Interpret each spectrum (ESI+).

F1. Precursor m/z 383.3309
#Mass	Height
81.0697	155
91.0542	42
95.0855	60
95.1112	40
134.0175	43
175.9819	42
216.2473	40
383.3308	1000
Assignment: Best ion formula, uncertain: C27H43O+. (p = 0.84). Eluted at 726 s.
Peaks:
  81.0697 C6H9+
  91.0542 C7H7+
  95.0855 C7H11+
  383.3308 C27H43O+ (precursor)
Candidates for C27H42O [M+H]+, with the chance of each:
  3,5-cholestadien-7-one, CC(C)CCCC(C)C1CCC2C3C(=O)C=C4C=CCCC4(C)C3CCC12C, p=42%
  CC(C)CCCC(C)C1CCC2C3C(C=O)=C4C=CCCC4(C)C3CCC12C, p=9%
  CC(C=O)CCCC(C)C1CCC2C3C=CC4=CCCCC4(C)C3CCC12C, p=7%
  none of these, p=42%

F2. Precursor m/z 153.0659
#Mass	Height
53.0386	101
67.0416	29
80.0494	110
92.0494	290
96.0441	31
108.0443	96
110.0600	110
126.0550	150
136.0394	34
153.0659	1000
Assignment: Likely N1-Methyl-4-pyridone-3-carboxamide, Cn1ccc(=O)c(C(N)=O)c1 (C7H8N2O2, [M+H]+). Class: Pyridines and derivatives. (p = 0.76). Eluted at 730 s.
Peaks:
  53.0386 C4H5+
  80.0494 C5H6N+ loss of C2H3NO2
  92.0494 C6H6N+ loss of CH3NO2
  96.0441 C5H6NO+ loss of C2H3NO
  108.0443 C6H6NO+ loss of CH3NO
  110.0600 C6H8NO+ loss of HNCO
  126.0550 C6H8NO2+ loss of HCN
  136.0394 C7H6NO2+ loss of NH3
  153.0659 C7H9N2O2+ (precursor)
Candidates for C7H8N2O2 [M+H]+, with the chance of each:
  N1-Methyl-4-pyridone-3-carboxamide, Cn1ccc(=O)c(C(N)=O)c1, p=76%
  N1-Methyl-2-pyridone-5-carboxamide, Cn1cc(C(N)=O)ccc1=O, p=19%
  none of these, p=5%

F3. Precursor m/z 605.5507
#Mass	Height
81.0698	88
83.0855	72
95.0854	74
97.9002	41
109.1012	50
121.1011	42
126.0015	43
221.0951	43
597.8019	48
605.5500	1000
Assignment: Best ion formula, uncertain: C39H73O4+. (p = 0.82). Eluted at 725 s.
Peaks:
  81.0698 C6H9+
  83.0855 C6H11+
  95.0854 C7H11+
  109.1012 C8H13+
  121.1011 C9H13+
  605.5500 C39H73O4+ (precursor)

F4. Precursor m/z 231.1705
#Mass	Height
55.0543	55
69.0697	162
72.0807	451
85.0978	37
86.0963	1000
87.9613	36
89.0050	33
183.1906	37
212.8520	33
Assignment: Tentatively H-Ile-Val-OH, CCC(C)C(N)C(=O)NC(C(=O)O)C(C)C or a related isomer (C11H22N2O3, [M+H]+). Class: Carboxylic acids and derivatives. (p = 0.56). Eluted at 729 s.
Peaks:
  55.0543 C4H7+
  69.0697 C5H9+
  72.0807 C4H10N+
  86.0963 C5H12N+
Candidates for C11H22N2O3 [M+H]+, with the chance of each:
  H-Ile-Val-OH, CCC(C)C(N)C(=O)NC(C(=O)O)C(C)C, p=29%
  Leucylvaline, CC(C)CC(N)C(=O)NC(C(=O)O)C(C)C, p=6%
  none of these, p=65%

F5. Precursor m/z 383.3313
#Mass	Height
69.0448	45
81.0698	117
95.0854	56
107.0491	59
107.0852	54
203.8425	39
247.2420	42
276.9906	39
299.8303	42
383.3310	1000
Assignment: Best ion formula, uncertain: C27H43O+. This scan alone may not settle the call. Eluted at 730 s.

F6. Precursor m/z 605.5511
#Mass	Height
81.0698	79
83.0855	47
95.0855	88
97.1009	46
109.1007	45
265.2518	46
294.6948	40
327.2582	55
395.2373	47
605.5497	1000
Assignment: Best ion formula, uncertain: C39H73O4+. (p = 0.57). Eluted at 728 s.
Peaks:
  81.0698 C6H9+
  83.0855 C6H11+
  95.0855 C7H11+
  97.1009 C7H13+
  109.1007 C8H13+
  265.2518 C18H33O+
  605.5497 C39H73O4+ (precursor)

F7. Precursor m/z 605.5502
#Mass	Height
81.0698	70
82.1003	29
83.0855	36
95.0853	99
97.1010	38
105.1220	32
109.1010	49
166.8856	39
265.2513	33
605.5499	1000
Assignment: Best ion formula, uncertain: C39H73O4+. Eluted at 732 s.
Peaks:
  81.0698 C6H9+
  83.0855 C6H11+
  95.0853 C7H11+
  97.1010 C7H13+
  109.1010 C8H13+
  605.5499 C39H73O4+ (precursor)

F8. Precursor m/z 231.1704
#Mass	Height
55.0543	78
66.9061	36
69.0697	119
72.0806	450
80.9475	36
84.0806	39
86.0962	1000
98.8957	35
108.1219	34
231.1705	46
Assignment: Tentatively H-Ile-Val-OH, CCC(C)C(N)C(=O)NC(C(=O)O)C(C)C or a related isomer (C11H22N2O3, [M+H]+). Class: Carboxylic acids and derivatives. (p = 0.56). Eluted at 725 s.
Peaks:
  55.0543 C4H7+
  69.0697 C5H9+
  72.0806 C4H10N+
  86.0962 C5H12N+
  231.1705 C11H23N2O3+ (precursor)
Candidates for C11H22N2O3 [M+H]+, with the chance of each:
  H-Ile-Val-OH, CCC(C)C(N)C(=O)NC(C(=O)O)C(C)C, p=28%
  Leucylvaline, CC(C)CC(N)C(=O)NC(C(=O)O)C(C)C, p=6%
  none of these, p=66%

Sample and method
Organism: Bifidobacterium longum
MS platform: Orbitrap Fusion Lumos
Preparation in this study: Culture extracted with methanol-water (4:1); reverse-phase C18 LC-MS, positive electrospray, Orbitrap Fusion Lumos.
This injection: material: culture; method: C18 reverse phase, positive ESI, Orbitrap Fusion Lumos; time: 8 hours; treatment: GR-7 (bile salt hydrolase inhibitor) with cholic acid and deoxycholic acid; extract: methanol-water (4:1)
Study: Bile salt hydrolase Inhibitor (GR-7) and Cholic acid (CA)/Deoxycholic Acid (DCA) treated Bifidobacterium Samples
Accession: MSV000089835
